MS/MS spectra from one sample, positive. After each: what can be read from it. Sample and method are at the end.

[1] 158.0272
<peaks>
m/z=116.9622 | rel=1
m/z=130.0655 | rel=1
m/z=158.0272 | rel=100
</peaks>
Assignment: Ion formula C6H8NO2S+; adduct and structure open. This scan alone may not settle the call. CE 10.

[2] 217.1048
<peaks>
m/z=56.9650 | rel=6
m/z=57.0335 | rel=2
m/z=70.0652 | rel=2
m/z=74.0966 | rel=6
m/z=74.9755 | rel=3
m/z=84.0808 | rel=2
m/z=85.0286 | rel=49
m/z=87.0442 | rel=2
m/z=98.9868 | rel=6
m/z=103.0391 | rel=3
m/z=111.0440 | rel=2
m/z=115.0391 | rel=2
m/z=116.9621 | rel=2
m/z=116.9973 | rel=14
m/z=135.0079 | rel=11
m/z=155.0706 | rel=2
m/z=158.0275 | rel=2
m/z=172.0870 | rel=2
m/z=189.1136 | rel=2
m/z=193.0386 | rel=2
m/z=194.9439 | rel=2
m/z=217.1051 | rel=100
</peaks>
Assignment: Ion formula probably C8H18NaO5+. This spectrum alone may not be enough to confirm it. (p = 0.70). CE 30.
Fragment ions: 57.0335 C3H5O+; 85.0286 C4H5O2+; 87.0442 C4H7O2+; 103.0391 C4H7O3+; 217.1051 C8H18NaO5+ precursor

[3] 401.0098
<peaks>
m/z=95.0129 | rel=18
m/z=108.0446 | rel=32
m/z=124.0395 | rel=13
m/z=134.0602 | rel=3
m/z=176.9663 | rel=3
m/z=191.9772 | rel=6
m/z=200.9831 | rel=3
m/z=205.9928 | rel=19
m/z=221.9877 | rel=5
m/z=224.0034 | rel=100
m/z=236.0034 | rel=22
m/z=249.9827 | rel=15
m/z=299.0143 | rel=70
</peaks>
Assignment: By mass alone: 124.0395 C6H6NO2+, 108.0446 C6H6NO+, 95.0129 C5H3O2+. Tentative formulas, best first: C13H14BrN4O6+ (score 0.26, explains 96%). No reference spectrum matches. CE 40.

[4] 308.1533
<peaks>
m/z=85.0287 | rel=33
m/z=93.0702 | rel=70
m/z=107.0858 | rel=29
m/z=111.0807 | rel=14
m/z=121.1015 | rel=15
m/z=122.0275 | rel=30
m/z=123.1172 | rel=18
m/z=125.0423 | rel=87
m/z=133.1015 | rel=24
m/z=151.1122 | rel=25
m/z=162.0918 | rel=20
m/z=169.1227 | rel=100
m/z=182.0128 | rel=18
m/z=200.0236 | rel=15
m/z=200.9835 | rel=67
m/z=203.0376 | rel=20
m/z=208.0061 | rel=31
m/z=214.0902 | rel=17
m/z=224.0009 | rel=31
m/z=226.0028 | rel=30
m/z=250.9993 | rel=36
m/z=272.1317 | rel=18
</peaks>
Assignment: Likely formula C13H25NO5S ([M+H]+, ion C13H26NO5S+). This scan alone may not settle the call. (p = 0.82). CE 30.
Fragment ions: 85.0287 C4H5O2+; 93.0702 C7H9+; 107.0858 C8H11+; 111.0807 C7H11O+; 121.1015 C9H13+; 122.0275 C3H8NO2S+; 123.1172 C9H15+; 125.0423 C7H9S+; 133.1015 C10H13+; 151.1122 C10H15O+; 162.0918 C10H12NO+; 169.1227 C10H17O2+; 182.0128 C4H8NO5S+; 214.0902 C10H16NO2S+; 272.1317 C13H22NO3S+

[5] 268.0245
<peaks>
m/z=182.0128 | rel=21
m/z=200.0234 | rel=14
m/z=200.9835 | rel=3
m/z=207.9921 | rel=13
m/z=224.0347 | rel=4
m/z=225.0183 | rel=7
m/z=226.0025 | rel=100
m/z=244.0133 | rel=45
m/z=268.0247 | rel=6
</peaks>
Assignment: Reads as metal adduct ion. (p = 0.76). CE 20.

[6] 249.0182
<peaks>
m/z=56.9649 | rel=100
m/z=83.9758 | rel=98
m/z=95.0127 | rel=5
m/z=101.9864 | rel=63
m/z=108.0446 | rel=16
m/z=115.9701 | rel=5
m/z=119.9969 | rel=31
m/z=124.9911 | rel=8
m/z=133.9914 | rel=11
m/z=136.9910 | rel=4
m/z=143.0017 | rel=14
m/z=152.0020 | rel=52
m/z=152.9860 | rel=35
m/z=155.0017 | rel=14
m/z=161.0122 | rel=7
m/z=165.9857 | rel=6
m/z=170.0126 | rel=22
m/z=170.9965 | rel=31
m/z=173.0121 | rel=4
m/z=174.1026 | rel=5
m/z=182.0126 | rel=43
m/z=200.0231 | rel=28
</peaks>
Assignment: By mass alone: 108.0446 C6H6NO+. No confident formula. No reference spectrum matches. CE 50.

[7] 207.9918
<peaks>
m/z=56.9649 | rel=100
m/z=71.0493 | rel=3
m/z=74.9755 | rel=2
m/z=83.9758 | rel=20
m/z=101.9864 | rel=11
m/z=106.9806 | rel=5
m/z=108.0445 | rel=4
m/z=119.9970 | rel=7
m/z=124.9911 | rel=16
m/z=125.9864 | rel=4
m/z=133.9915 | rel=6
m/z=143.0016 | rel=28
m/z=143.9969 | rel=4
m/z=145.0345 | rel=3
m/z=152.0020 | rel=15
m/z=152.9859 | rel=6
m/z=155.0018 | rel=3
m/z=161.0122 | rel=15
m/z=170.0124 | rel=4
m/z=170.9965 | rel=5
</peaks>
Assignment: Reads as calcium adduct ion (CaC7H6NO4+). (p = 0.82). CE 60.

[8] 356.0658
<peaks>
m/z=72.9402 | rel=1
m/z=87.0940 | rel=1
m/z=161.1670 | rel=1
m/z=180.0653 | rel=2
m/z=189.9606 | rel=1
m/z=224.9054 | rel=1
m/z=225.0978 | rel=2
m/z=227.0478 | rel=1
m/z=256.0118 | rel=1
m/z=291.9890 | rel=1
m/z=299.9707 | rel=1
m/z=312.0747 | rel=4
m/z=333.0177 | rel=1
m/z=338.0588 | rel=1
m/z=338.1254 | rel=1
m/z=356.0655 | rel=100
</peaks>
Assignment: Tentative formulas, best first: C11H18NO10S+ (score 0.15, explains 43%). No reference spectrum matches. CE 10.

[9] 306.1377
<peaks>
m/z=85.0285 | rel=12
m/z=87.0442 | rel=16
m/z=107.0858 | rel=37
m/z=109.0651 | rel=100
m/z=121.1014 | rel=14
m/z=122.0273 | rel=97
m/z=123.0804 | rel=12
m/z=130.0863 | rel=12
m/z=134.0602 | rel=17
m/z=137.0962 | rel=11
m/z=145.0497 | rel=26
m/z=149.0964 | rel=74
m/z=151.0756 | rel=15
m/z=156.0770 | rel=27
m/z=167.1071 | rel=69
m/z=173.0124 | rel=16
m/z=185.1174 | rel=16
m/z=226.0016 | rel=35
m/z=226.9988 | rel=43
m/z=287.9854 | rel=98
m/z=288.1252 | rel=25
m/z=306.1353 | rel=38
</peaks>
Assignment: By mass alone: 167.1071 C10H15O2+, 149.0964 C10H13O+, 145.0497 C6H9O4+, 137.0962 C9H13O+, 130.0863 C6H12NO2+, 123.0804 C8H11O+, 121.1014 C9H13+, 109.0651 C7H9O+, 107.0858 C8H11+, 87.0442 C4H7O2+, 85.0285 C4H5O2+. No confident formula. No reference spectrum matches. CE 20.

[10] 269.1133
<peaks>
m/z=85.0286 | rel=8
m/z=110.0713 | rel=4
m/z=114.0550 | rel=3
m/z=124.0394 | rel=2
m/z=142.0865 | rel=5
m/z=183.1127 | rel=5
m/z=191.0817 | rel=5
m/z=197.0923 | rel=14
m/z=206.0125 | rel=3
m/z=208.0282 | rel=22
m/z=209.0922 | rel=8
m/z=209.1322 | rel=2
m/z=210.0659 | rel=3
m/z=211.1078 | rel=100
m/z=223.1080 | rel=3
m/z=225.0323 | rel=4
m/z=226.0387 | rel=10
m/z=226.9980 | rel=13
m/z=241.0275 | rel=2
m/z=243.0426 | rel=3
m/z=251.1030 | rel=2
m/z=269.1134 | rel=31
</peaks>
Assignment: Likely formula C12H16N2O5 ([M+H]+, ion C12H17N2O5+). (p = 0.82). CE 25.
Fragment ions: 85.0286 C4H5O2+; 142.0865 C7H12NO2+; 183.1127 C9H15N2O2+; 191.0817 C10H11N2O2+; 197.0923 C9H13N2O3+; 209.0922 C10H13N2O3+; 211.1078 C10H15N2O3+; 269.1134 C12H17N2O5+ precursor

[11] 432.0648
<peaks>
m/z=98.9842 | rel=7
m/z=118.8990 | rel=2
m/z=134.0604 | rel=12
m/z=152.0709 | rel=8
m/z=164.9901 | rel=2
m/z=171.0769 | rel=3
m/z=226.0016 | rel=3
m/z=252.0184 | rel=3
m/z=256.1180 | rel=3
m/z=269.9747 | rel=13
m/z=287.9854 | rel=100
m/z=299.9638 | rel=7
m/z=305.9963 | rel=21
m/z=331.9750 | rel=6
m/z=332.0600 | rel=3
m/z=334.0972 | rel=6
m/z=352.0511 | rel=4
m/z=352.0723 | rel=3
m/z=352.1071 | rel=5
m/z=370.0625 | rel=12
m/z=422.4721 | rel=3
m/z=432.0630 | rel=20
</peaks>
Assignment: By mass alone: 152.0709 C8H10NO2+. No confident formula. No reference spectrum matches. CE 25.

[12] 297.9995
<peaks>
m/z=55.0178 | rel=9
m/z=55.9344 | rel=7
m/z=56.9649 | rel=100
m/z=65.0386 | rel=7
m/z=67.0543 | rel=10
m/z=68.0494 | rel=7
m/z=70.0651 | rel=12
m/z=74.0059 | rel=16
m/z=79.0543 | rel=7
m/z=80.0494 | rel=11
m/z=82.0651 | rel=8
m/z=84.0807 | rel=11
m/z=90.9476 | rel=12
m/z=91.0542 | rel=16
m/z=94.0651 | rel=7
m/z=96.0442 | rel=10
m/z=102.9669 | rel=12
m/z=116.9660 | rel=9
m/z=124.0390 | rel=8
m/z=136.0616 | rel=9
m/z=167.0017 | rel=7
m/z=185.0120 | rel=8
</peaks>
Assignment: By mass alone: 96.0442 C5H6NO+, 94.0651 C6H8N+, 91.0542 C7H7+, 84.0807 C5H10N+, 82.0651 C5H8N+, 80.0494 C5H6N+, 79.0543 C6H7+, 70.0651 C4H8N+, 68.0494 C4H6N+, 67.0543 C5H7+, 65.0386 C5H5+, 55.0178 C3H3O+. Possible markers: 91.0542 (benzyl or tropylium). No confident formula. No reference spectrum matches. CE 80.

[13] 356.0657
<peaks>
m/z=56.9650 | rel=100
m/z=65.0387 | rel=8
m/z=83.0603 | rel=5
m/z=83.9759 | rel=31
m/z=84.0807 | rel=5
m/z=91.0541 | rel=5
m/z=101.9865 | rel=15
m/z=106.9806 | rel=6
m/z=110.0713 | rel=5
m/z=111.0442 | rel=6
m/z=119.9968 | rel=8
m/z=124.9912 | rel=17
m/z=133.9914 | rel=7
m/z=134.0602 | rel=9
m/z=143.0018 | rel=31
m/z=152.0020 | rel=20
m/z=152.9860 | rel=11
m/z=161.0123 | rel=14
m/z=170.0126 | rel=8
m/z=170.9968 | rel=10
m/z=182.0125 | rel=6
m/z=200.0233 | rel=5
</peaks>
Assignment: Neutral losses: C8H13NO5 to 152.9860. By mass alone: 111.0442 C6H7O2+, 110.0713 C5H8N3+, 83.0603 C4H7N2+, 65.0387 C5H5+. No confident formula. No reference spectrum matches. CE 80.

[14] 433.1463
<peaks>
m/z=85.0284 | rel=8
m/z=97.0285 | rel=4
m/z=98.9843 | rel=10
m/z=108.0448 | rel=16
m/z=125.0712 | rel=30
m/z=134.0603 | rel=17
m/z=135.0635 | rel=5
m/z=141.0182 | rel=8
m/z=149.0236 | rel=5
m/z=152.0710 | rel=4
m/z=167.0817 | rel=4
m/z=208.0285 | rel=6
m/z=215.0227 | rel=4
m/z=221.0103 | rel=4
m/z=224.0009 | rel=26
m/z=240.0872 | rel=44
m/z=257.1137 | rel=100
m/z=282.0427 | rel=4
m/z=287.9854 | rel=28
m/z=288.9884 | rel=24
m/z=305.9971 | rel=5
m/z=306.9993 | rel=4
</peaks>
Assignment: Neutral losses: C6H8O6 to 257.1137. By mass alone: 141.0182 C6H5O4+, 125.0712 C6H9N2O+, 108.0448 C6H6NO+, 85.0284 C4H5O2+. No confident formula. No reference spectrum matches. CE 40.

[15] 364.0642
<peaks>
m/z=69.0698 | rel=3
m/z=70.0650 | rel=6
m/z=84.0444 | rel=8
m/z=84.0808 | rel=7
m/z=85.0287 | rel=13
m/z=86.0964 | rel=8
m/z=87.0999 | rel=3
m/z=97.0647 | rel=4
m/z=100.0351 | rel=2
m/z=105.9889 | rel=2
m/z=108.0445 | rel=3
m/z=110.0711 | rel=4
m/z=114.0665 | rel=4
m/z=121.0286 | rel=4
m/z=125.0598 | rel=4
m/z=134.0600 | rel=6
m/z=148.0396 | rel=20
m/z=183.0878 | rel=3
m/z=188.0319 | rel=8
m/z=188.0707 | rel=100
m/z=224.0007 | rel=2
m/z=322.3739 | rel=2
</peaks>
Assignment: By mass alone: 134.0600 C8H8NO+, 86.0964 C5H12N+, 85.0287 C4H5O2+, 84.0808 C5H10N+, 84.0444 C4H6NO+, 70.0650 C4H8N+. Tentative formulas, best first: C14H15NNaO9+ (score 0.46, explains 81%). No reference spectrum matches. CE 50.

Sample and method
Study organism: Homo sapiens
Data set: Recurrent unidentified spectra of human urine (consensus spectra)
